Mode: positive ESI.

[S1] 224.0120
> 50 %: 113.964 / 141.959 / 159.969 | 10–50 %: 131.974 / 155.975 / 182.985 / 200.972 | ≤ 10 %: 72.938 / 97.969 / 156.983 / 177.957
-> Likely inorganic or metal-containing ion. (p = 0.80). Eluted at 14.8 min.

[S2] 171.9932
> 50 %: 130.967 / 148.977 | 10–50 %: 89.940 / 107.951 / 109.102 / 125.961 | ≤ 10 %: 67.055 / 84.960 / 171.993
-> Likely inorganic or metal-containing ion. (p = 0.80). Eluted at 14.9 min.

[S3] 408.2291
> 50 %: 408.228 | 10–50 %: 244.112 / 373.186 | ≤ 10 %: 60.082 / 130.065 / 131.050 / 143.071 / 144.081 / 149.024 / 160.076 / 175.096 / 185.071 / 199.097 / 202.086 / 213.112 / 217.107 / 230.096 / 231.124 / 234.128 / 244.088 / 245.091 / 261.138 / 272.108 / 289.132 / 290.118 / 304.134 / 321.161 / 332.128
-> Low-mass fragments fit 144.081 C10H10N+, 143.071 C7H11O3+, 130.065 C9H8N+. Possible markers: 130.065 (indole methylene). Eluted at 14.9 min.

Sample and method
Organism: Piper nigrum
Instrument: Q Exactive
Sample: material: leaf
Dataset: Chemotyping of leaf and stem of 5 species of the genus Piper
